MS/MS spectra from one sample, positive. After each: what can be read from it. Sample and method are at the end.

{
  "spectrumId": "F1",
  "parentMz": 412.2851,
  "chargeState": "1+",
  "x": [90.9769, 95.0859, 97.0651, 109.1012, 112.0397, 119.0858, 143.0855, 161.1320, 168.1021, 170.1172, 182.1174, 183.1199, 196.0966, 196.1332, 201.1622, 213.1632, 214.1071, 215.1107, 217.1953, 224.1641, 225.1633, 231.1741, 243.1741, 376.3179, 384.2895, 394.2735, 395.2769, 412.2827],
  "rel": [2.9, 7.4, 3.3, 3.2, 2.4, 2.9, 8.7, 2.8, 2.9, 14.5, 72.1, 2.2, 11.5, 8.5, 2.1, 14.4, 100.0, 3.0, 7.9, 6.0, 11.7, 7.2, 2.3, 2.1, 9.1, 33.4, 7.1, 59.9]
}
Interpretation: Low-mass fragments fit 143.0855 C11H11+, 95.0859 C7H11+. Observed at 714 s.

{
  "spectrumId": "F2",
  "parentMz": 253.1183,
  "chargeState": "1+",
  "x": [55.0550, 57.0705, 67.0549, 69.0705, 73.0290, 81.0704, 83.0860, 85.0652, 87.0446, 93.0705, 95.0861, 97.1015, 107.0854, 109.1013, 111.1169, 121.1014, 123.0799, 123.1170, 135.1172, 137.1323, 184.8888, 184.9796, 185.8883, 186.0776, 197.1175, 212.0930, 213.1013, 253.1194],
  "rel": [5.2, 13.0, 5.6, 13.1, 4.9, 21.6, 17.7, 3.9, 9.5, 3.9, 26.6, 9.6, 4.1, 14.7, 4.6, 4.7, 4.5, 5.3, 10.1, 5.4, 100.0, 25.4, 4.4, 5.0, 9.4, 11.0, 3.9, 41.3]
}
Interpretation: Tentative composition C12H17N2O4+. The call may need more than this one scan. (p = 0.78). Observed at 715 s.
Peak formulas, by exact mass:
55.0550 C4H7+ (C8H10N2O4 lost)
57.0705 C4H9+ (C8H8N2O4 lost)
67.0549 C5H7+ (C7H10N2O4 lost)
69.0705 C5H9+ (C7H8N2O4 lost)
73.0290 C3H5O2+ (C9H12N2O2 lost)
81.0704 C6H9+ (C6H8N2O4 lost)
83.0860 C6H11+ (C6H6N2O4 lost)
87.0446 C4H7O2+ (C8H10N2O2 lost)
95.0861 C7H11+ (C5H6N2O4 lost)
97.1015 C7H13+ (C5H4N2O4 lost)
107.0854 C8H11+ (C4H6N2O4 lost)
109.1013 C8H13+ (C4H4N2O4 lost)
111.1169 C8H15+ (C4H2N2O4 lost)
121.1014 C9H13+ (C3H4N2O4 lost)
123.0799 C8H11O+ (C4H6N2O3 lost)
123.1170 C9H15+ (C3H2N2O4 lost)
135.1172 C10H15+ (C2H2N2O4 lost)
137.1323 C10H17+ (C2N2O4 lost)
197.1175 C11H17O3+ (CN2O lost)
212.0930 C10H14NO4+ (C2H3N lost)
253.1194 C12H17N2O4+ precursor

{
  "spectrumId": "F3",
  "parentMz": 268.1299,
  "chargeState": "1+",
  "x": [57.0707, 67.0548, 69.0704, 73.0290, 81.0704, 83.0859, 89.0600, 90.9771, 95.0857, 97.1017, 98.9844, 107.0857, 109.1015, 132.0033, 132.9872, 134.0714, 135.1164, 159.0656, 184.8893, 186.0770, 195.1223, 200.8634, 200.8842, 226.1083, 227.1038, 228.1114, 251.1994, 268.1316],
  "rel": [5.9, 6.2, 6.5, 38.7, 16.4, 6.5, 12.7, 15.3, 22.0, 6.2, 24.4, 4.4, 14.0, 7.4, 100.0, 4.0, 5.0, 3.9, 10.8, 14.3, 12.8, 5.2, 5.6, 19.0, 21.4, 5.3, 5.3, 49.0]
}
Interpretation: Low-mass fragments fit 109.1015 C8H13+, 97.1017 C7H13+, 95.0857 C7H11+, 89.0600 C4H9O2+, 83.0859 C6H11+, 81.0704 C6H9+, 73.0290 C3H5O2+, 69.0704 C5H9+, 67.0548 C5H7+. Observed at 715 s.

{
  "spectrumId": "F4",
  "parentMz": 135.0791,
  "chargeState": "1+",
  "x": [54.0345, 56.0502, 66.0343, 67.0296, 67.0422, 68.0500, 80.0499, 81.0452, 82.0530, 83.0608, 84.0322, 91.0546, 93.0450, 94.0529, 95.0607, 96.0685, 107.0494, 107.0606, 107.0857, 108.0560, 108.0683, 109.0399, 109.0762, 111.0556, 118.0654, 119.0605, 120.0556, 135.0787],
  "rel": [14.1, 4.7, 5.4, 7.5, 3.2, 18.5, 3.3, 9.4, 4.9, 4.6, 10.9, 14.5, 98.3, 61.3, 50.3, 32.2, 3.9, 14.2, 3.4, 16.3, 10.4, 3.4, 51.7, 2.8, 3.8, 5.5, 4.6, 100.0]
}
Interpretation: Precursor loses HCN to 108.0683. Low-mass fragments fit 119.0605 C7H7N2+, 108.0560 C5H6N3+, 107.0606 C6H7N2+, 95.0607 C5H7N2+, 93.0450 C5H5N2+, 91.0546 C7H7+, 81.0452 C4H5N2+, 68.0500 C4H6N+, 67.0296 C3H3N2+, 66.0343 C4H4N+. Observed at 716 s.

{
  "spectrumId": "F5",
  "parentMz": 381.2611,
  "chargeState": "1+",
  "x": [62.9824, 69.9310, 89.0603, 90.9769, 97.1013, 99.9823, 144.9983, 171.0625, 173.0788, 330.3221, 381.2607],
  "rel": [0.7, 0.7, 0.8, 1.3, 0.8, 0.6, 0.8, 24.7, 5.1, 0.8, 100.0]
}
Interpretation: Tentative composition C20H38NaO5+. (p = 0.67). Observed at 716 s.
Peak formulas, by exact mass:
171.0625 C6H12NaO4+
173.0788 C6H14NaO4+
381.2607 C20H38NaO5+ precursor

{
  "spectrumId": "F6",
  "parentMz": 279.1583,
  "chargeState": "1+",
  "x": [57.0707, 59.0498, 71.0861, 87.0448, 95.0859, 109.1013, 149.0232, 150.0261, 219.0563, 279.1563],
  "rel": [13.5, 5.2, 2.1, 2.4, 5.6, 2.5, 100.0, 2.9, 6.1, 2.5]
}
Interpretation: [M+H]+ of C16H22O4; a weak lead is Dibutyl phthalate, CCCCOC(=O)c1ccccc1C(=O)OCCCC or something close to it. Class: Benzene and substituted derivatives. (p = 0.66). Observed at 718 s.
Peak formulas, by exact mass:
57.0707 C4H9+
59.0498 C3H7O+
95.0859 C7H11+ (C9H12O4 lost)
149.0232 C8H5O3+ (C8H18O lost)
279.1563 C16H23O4+ precursor
Candidates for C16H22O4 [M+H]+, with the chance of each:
66% Dibutyl phthalate, CCCCOC(=O)c1ccccc1C(=O)OCCCC
8% Diisobutyl phthalate, CC(C)COC(=O)c1ccccc1C(=O)OCC(C)C
26% none of these

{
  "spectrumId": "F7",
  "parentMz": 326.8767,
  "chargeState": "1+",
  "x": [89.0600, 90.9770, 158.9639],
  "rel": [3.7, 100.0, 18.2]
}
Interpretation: Likely inorganic or metal-containing ion. (p = 0.80). Observed at 718 s.

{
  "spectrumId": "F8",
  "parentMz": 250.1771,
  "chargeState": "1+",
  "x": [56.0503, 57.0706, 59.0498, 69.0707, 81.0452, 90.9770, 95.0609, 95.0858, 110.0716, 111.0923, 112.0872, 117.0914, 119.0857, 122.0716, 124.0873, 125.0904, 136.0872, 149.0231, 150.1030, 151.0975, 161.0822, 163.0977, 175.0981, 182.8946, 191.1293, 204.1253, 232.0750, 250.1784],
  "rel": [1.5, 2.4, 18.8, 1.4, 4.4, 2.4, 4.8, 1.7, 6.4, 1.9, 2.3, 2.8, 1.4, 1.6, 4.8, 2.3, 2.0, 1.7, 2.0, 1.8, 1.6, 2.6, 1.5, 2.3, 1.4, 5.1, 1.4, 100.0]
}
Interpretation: Low-mass fragments fit 161.0822 C8H9N4+, 117.0914 C6H13O2+, 95.0858 C7H11+, 59.0498 C3H7O+, 57.0706 C4H9+, 56.0503 C3H6N+. Observed at 719 s.

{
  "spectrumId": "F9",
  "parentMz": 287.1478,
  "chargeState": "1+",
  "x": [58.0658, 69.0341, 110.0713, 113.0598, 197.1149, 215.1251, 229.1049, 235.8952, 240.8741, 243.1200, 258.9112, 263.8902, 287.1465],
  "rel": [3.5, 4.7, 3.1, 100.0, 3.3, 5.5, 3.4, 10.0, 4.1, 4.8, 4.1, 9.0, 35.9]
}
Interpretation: [M+H]+ of C14H22O6; a weak lead is C=C(C)C(=O)OCCOCCOCCOC(=O)C(=C)C or something close to it. (p = 0.51). Observed at 719 s.
Peak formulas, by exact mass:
69.0341 C4H5O+
113.0598 C6H9O2+ (C8H14O4 lost)
287.1465 C14H23O6+ precursor
Candidates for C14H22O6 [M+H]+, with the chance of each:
41% C=C(C)C(=O)OCCOCCOCCOC(=O)C(=C)C
59% none of these

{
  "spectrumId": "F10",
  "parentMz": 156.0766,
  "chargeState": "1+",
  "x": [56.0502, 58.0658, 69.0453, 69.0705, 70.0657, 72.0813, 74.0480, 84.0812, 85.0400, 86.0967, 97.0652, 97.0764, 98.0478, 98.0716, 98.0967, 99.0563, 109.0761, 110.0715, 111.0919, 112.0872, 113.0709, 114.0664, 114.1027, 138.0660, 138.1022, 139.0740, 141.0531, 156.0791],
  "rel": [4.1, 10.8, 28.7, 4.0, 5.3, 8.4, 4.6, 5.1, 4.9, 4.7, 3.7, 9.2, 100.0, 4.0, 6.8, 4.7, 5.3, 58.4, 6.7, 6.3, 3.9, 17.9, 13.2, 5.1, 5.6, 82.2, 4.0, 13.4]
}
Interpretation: [M+H]+ of C6H9N3O2, probably histidine, NC(Cc1c[nH]cn1)C(=O)O. (p = 0.76). Observed at 719 s.
Peak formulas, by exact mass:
56.0502 C3H6N+ (C3H4N2O2 lost)
58.0658 C3H8N+ (C3H2N2O2 lost)
69.0453 C3H5N2+ (C3H5NO2 lost)
69.0705 C5H9+ (CHN3O2 lost)
70.0657 C4H8N+ (C2H2N2O2 lost)
72.0813 C4H10N+ (C2N2O2 lost)
84.0812 C5H10N+ (CN2O2 lost)
85.0400 C3H5N2O+ (C3H5NO lost)
97.0764 C5H9N2+ (CHNO2 lost)
99.0563 C4H7N2O+ (C2H3NO lost)
110.0715 C5H8N3+ histidine immonium
112.0872 C5H10N3+ (CO2 lost)
114.0664 C4H8N3O+ (C2H2O lost)
138.0660 C6H8N3O+ (H2O lost)
139.0740 C6H9N3O+•
Candidates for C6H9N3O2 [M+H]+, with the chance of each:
76% histidine, NC(Cc1c[nH]cn1)C(=O)O
24% none of these

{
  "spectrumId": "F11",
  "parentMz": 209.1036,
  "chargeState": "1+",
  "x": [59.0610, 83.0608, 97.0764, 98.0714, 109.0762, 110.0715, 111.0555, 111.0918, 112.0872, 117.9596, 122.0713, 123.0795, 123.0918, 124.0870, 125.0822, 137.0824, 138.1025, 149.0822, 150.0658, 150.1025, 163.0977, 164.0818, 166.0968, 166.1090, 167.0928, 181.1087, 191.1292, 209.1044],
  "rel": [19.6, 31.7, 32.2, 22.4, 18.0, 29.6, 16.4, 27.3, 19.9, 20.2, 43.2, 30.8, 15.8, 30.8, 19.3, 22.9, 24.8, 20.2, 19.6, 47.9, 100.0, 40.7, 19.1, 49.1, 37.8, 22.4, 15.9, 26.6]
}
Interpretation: Tentative composition C9H13N4O2+. (p = 0.78). Observed at 719 s.
Peak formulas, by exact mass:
59.0610 C2H7N2+ (C7H6N2O2 lost)
83.0608 C4H7N2+ (C5H6N2O2 lost)
97.0764 C5H9N2+ (C4H4N2O2 lost)
98.0714 C4H8N3+ (C5H5NO2 lost)
109.0762 C6H9N2+ (C3H4N2O2 lost)
110.0715 C5H8N3+ (C4H5NO2 lost)
111.0555 C5H7N2O+ (C4H6N2O lost)
111.0918 C6H11N2+ (C3H2N2O2 lost)
112.0872 C5H10N3+ (C4H3NO2 lost)
122.0713 C6H8N3+ (C3H5NO2 lost)
123.0795 C6H9N3+•
123.0918 C7H11N2+ (C2H2N2O2 lost)
124.0870 C6H10N3+ (C3H3NO2 lost)
125.0822 C5H9N4+ (C4H4O2 lost)
137.0824 C6H9N4+ (C3H4O2 lost)
138.1025 C7H12N3+ (C2HNO2 lost)
149.0822 C7H9N4+ (C2H4O2 lost)
150.0658 C7H8N3O+ (C2H5NO lost)
150.1025 C8H12N3+ (CHNO2 lost)
163.0977 C8H11N4+ (CH2O2 lost)
164.0818 C8H10N3O+ (CH3NO lost)
166.0968 C8H12N3O+ (HNCO lost)
167.0928 C7H11N4O+ (C2H2O lost)
181.1087 C8H13N4O+ (CO lost)
209.1044 C9H13N4O2+ precursor

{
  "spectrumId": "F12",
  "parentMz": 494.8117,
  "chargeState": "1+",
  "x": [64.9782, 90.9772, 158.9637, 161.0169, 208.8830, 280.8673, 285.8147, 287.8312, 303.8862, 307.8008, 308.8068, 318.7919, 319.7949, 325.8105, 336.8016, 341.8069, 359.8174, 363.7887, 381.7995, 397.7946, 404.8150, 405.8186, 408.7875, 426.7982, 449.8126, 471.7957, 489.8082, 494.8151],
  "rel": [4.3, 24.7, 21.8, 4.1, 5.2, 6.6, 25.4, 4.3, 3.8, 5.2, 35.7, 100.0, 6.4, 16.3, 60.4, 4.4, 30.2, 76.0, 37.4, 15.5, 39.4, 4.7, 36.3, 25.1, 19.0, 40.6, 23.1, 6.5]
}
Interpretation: Likely inorganic or metal-containing ion. (p = 0.80). Observed at 720 s.

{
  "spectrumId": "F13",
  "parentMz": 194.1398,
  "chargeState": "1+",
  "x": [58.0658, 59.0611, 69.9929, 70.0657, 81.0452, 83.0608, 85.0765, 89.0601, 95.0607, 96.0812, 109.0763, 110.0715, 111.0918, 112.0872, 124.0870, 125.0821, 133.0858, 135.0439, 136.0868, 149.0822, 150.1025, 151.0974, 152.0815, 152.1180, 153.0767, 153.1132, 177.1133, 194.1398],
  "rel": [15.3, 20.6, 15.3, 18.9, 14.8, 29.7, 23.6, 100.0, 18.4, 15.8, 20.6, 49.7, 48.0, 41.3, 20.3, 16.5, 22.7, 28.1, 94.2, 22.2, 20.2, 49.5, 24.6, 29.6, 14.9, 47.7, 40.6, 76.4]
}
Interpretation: Tentative composition C9H16N5+. (p = 0.81). Observed at 720 s.
Peak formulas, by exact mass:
58.0658 C3H8N+ (C6H8N4 lost)
59.0611 C2H7N2+ (C7H9N3 lost)
70.0657 C4H8N+ (C5H8N4 lost)
81.0452 C4H5N2+ (C5H11N3 lost)
83.0608 C4H7N2+ (C5H9N3 lost)
85.0765 C4H9N2+ (C5H7N3 lost)
95.0607 C5H7N2+ (C4H9N3 lost)
96.0812 C6H10N+ (C3H6N4 lost)
109.0763 C6H9N2+ (C3H7N3 lost)
110.0715 C5H8N3+ (C4H8N2 lost)
111.0918 C6H11N2+ (C3H5N3 lost)
112.0872 C5H10N3+ (C4H6N2 lost)
124.0870 C6H10N3+ (C3H6N2 lost)
125.0821 C5H9N4+ (C4H7N lost)
136.0868 C7H10N3+ (C2H6N2 lost)
149.0822 C7H9N4+ (C2H7N lost)
150.1025 C8H12N3+ (CH4N2 lost)
151.0974 C7H11N4+ (C2H5N lost)
152.1180 C8H14N3+ (CH2N2 lost)
153.1132 C7H13N4+ (C2H3N lost)
194.1398 C9H16N5+ precursor

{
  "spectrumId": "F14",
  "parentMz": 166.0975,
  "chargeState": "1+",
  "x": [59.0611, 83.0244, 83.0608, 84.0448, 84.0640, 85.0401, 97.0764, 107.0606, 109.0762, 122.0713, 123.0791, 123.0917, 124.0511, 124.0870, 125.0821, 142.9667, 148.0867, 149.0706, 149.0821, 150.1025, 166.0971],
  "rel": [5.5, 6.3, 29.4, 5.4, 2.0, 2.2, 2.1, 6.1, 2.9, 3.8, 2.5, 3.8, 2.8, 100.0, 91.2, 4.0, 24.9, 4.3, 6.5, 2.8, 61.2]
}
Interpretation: Likely formula C8H11N3O ([M+H]+, ion C8H12N3O+). (p = 0.88). Observed at 721 s.
Peak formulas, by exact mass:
59.0611 C2H7N2+ (C6H5NO lost)
83.0244 C3H3N2O+ (C5H9N lost)
83.0608 C4H7N2+ (C4H5NO lost)
84.0448 C4H6NO+ (C4H6N2 lost)
107.0606 C6H7N2+ (C2H5NO lost)
124.0870 C6H10N3+ (C2H2O lost)
148.0867 C8H10N3+ (H2O lost)
149.0706 C8H9N2O+ (NH3 lost)
166.0971 C8H12N3O+ precursor
Candidates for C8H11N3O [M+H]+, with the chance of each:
9% N-(2,5-dimethylpyrimidin-4-yl)acetamide, CC(=O)Nc1nc(C)ncc1C (in silico)
4% CC(=O)Nc1cnc(C)nc1C (in silico)
4% CC(=O)Nc1nc(C)cnc1C (in silico)
83% none of these

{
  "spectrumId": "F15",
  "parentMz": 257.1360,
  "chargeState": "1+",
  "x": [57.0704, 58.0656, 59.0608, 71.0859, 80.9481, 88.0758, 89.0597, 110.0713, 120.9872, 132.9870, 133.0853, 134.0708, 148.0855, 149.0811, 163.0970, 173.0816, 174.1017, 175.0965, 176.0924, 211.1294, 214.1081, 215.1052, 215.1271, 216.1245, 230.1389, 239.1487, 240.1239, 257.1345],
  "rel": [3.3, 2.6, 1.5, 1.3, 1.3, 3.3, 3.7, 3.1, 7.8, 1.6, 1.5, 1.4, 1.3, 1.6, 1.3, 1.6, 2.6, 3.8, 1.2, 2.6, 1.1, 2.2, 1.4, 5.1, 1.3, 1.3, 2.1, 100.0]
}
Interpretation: Precursor loses C2H2O to 215.1271. Low-mass fragments fit 163.0970 C7H15O4+, 149.0811 C6H13O4+, 134.0708 C7H8N3+, 110.0713 C5H8N3+, 89.0597 C4H9O2+, 88.0758 C4H10NO+, 71.0859 C5H11+, 59.0608 C2H7N2+, 58.0656 C3H8N+, 57.0704 C4H9+. Possible markers: 110.0713 (histidine immonium), 89.0597 (polyethylene glycol unit). Observed at 722 s.

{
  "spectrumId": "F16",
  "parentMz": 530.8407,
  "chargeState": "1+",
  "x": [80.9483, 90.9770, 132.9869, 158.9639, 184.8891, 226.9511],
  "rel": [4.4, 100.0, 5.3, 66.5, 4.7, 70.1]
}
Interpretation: Likely salt cluster ion: C5H9O12Cl2Na7K+. (p = 0.85). Observed at 723 s.

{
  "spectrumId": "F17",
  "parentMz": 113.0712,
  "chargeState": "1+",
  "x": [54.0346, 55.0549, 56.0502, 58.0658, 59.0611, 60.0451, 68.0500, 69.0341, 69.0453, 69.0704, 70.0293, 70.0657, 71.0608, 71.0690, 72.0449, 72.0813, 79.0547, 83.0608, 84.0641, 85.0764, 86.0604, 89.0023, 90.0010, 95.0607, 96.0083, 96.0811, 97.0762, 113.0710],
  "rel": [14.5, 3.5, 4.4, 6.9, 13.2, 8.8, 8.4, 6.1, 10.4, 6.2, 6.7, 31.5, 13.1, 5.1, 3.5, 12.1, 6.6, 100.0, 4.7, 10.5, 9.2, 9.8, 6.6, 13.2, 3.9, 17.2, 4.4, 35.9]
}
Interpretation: Likely formula C5H8N2O ([M+H]+, ion C5H9N2O+). (p = 0.76). Observed at 723 s.
Peak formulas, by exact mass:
54.0346 C3H4N+ (C2H5NO lost)
56.0502 C3H6N+ (C2H3NO lost)
58.0658 C3H8N+ (C2HNO lost)
59.0611 C2H7N2+ (C3H2O lost)
60.0451 C2H6NO+ (C3H3N lost)
68.0500 C4H6N+ (CH3NO lost)
69.0341 C4H5O+ (CH4N2 lost)
69.0453 C3H5N2+ (C2H4O lost)
70.0293 C3H4NO+ (C2H5N lost)
70.0657 C4H8N+ (HNCO lost)
71.0608 C3H7N2+ (C2H2O lost)
83.0608 C4H7N2+ (CH2O lost)
85.0764 C4H9N2+ (CO lost)
86.0604 C4H8NO+ (HCN lost)
95.0607 C5H7N2+ (H2O lost)
113.0710 C5H9N2O+ precursor

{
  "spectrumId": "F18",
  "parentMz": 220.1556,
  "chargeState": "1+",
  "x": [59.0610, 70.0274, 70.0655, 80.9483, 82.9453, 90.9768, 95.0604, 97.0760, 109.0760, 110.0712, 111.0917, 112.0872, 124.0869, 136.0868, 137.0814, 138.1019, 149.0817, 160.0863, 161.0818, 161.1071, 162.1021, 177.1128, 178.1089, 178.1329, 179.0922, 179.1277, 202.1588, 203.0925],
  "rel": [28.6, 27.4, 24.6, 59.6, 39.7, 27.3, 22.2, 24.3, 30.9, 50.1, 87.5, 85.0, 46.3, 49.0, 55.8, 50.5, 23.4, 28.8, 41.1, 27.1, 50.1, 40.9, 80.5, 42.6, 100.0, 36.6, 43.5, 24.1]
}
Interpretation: Tentative composition C11H18N5+. (p = 0.52). Observed at 723 s.
Peak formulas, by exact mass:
59.0610 C2H7N2+ (C9H11N3 lost)
70.0655 C4H8N+ (C7H10N4 lost)
95.0604 C5H7N2+ (C6H11N3 lost)
97.0760 C5H9N2+ (C6H9N3 lost)
109.0760 C6H9N2+ (C5H9N3 lost)
110.0712 C5H8N3+ (C6H10N2 lost)
111.0917 C6H11N2+ (C5H7N3 lost)
112.0872 C5H10N3+ (C6H8N2 lost)
124.0869 C6H10N3+ (C5H8N2 lost)
136.0868 C7H10N3+ (C4H8N2 lost)
137.0814 C6H9N4+ (C5H9N lost)
138.1019 C7H12N3+ (C4H6N2 lost)
149.0817 C7H9N4+ (C4H9N lost)
160.0863 C9H10N3+ (C2H8N2 lost)
161.0818 C8H9N4+ (C3H9N lost)
161.1071 C10H13N2+ (CH5N3 lost)
162.1021 C9H12N3+ (C2H6N2 lost)
178.1089 C8H12N5+ (C3H6 lost)

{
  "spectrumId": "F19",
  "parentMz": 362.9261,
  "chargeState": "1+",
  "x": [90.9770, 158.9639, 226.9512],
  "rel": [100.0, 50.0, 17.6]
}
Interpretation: Likely inorganic or metal-containing ion. (p = 0.80). Observed at 723 s.

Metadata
MS platform: Q Exactive
Run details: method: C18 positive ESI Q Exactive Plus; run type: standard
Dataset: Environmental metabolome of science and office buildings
Tags: built environment
